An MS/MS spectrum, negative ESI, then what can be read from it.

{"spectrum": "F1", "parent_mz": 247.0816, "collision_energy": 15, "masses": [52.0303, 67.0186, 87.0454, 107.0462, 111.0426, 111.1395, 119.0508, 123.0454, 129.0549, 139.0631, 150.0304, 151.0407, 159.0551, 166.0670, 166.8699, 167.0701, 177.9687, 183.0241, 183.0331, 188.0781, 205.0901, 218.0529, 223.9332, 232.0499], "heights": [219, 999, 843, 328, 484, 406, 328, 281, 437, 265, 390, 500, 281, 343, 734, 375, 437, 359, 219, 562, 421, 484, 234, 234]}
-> Mass differences fit C6H12O6 to 67.0186. Formula: undetermined. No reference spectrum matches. RT = 3.3 min

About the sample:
MS platform: Waters SYNAPT G2-S
